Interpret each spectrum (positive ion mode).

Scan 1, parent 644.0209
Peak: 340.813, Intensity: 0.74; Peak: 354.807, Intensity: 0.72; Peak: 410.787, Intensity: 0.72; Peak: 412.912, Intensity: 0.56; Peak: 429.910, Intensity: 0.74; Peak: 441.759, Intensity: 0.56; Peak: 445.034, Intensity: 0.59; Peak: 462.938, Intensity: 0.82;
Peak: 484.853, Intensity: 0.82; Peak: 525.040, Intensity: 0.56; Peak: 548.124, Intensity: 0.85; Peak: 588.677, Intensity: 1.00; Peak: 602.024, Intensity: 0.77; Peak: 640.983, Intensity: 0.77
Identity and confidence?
Likely inorganic or metal-containing ion. (p = 0.65). Retention time: 1.9 min.

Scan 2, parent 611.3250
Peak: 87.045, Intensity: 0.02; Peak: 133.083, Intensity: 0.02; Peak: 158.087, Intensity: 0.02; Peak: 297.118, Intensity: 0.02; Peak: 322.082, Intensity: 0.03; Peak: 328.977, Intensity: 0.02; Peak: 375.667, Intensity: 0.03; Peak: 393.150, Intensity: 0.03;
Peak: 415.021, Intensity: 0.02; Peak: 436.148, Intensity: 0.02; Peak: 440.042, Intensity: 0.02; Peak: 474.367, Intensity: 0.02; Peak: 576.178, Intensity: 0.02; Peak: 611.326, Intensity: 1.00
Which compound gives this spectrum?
The ion is C26H52NaO14+. Another ion of the same compound would help confirm this. Retention time: 3.3 min.

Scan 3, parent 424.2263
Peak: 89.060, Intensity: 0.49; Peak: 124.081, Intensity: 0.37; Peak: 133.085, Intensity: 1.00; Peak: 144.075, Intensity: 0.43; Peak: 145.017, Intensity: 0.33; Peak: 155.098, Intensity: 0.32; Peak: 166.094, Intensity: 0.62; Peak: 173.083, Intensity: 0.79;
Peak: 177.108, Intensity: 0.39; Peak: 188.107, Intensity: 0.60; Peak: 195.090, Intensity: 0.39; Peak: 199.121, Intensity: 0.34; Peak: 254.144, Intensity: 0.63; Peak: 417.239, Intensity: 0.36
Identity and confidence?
Small ions: 89.060 C4H9O2+. No formula scored well. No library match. Retention time: 3.3 min.

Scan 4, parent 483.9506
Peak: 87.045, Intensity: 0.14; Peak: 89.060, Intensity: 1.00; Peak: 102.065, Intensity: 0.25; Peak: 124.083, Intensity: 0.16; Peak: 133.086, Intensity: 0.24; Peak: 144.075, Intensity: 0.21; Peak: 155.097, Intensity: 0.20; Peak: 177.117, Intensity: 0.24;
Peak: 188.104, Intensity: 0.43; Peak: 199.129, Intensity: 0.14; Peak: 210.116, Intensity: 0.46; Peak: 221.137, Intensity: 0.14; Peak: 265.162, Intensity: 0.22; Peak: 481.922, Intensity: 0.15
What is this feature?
Small ions: 133.086 C6H13O3+, 89.060 C4H9O2+, 87.045 C4H7O2+. No formula scored well. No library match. Retention time: 3.7 min.

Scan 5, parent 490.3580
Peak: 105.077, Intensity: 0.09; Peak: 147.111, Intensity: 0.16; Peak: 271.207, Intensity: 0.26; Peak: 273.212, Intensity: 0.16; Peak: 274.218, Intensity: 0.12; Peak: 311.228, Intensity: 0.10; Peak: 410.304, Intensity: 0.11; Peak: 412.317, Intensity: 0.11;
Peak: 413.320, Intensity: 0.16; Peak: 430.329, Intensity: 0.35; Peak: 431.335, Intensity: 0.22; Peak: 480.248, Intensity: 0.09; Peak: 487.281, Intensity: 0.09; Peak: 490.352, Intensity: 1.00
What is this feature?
No formula scored well. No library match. Retention time: 4.3 min.

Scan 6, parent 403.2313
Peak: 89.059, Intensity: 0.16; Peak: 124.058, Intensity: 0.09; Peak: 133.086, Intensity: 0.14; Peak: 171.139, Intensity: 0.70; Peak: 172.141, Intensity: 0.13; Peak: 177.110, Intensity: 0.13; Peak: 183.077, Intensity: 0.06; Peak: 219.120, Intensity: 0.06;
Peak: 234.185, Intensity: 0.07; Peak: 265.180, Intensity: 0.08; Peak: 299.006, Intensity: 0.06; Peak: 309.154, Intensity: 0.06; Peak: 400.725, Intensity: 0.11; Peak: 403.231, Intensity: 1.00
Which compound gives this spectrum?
Small ions: 171.139 C10H19O2+, 133.086 C6H13O3+, 89.059 C4H9O2+. No formula scored well. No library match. Retention time: 5.0 min.

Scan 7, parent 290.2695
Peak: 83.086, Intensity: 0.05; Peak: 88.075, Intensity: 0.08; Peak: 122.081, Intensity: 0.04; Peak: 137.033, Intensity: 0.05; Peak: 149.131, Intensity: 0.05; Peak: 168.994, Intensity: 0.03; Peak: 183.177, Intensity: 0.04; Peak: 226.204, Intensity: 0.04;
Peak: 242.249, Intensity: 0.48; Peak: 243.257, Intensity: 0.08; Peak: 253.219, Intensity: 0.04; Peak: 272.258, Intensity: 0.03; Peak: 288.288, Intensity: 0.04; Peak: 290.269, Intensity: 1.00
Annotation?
Assigned ions: 272.258 C16H34NO2+, 122.081 C4H12NO3+, 88.075 C4H10NO+, 83.086 C6H11+. The ion is C16H36NO3+. Retention time: 5.3 min.

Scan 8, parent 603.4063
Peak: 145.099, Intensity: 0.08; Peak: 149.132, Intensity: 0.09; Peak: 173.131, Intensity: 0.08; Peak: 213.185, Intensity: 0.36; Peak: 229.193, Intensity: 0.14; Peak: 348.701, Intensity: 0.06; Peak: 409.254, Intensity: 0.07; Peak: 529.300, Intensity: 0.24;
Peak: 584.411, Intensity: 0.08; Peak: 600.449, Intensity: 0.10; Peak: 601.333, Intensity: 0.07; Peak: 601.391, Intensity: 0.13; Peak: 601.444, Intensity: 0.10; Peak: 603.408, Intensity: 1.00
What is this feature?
Small ions: 173.131 C13H17+, 149.132 C11H17+. No formula scored well. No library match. Retention time: 5.9 min.

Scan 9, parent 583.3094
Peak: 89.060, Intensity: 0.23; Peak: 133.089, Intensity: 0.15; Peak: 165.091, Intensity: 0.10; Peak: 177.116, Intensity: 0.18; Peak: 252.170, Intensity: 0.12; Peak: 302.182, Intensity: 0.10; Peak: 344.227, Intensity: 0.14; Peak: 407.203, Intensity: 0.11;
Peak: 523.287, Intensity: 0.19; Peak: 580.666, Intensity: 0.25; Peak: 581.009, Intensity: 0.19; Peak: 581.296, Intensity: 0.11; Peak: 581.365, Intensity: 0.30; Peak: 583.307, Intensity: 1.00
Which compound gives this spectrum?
Precursor loses C2H4O2 to 523.287. Small ions: 89.060 C4H9O2+. No formula scored well. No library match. Retention time: 6.1 min.

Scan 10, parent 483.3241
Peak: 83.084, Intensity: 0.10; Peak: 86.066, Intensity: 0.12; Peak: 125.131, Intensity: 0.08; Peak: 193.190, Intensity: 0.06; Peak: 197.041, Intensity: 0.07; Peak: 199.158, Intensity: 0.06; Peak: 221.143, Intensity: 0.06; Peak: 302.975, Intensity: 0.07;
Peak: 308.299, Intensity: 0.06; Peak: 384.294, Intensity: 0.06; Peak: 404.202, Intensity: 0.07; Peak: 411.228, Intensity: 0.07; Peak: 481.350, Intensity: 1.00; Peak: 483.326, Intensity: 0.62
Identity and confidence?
Small ions: 125.131 C9H17+, 83.084 C6H11+. No formula scored well. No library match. Retention time: 7.7 min.

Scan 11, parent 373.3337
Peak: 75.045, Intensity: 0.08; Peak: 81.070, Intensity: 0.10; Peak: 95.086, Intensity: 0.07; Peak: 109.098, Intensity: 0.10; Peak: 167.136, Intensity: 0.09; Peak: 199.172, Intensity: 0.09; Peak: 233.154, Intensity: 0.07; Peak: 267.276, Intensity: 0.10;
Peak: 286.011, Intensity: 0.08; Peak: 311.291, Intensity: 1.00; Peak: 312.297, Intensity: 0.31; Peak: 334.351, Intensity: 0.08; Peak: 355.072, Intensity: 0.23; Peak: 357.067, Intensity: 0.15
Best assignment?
The ion is C22H45O4+. A better scan would help confirm this. Some main peaks are unassigned, so the spectrum may be mixed. Retention time: 8.2 min.

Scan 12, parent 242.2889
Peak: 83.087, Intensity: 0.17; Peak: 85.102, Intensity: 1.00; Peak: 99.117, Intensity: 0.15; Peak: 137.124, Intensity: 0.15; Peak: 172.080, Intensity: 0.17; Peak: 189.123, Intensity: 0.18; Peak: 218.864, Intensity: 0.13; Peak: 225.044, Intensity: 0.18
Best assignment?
No formula scored well. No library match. Retention time: 8.2 min.

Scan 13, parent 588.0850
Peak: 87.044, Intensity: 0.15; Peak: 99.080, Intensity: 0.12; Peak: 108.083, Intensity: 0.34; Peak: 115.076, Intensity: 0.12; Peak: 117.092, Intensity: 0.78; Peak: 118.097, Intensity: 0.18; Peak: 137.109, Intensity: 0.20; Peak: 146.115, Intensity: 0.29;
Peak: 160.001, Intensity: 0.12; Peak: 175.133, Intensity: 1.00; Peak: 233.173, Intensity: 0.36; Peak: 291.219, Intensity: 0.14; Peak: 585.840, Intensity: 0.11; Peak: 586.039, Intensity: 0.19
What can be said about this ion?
Small ions: 117.092 C6H13O2+, 87.044 C4H7O2+. No formula scored well. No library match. Retention time: 9.2 min.

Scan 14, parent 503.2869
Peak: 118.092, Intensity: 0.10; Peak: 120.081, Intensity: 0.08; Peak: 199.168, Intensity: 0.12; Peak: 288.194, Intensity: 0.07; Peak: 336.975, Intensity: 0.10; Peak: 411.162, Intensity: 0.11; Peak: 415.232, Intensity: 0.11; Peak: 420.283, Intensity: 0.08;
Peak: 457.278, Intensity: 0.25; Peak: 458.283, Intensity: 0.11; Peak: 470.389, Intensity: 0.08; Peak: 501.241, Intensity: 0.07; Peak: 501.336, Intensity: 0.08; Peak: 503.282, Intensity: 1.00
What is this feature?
Small ions: 120.081 C8H10N+. No formula scored well. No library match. Retention time: 9.6 min.

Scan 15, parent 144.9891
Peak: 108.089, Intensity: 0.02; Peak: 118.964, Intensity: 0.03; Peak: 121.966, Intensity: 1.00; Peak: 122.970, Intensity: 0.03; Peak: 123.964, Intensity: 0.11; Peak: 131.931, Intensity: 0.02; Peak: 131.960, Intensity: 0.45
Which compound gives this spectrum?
Likely inorganic or metal-containing ion. (p = 0.80). Retention time: 10.5 min.

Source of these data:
Species: Homo sapiens
Acquired on: maXis impact HD
Preparation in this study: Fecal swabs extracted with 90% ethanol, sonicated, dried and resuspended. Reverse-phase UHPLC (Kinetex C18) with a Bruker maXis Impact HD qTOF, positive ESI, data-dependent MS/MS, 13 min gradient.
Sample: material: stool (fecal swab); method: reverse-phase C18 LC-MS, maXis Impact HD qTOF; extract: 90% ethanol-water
Data set: American Gut Phase 1 - Metabolomics
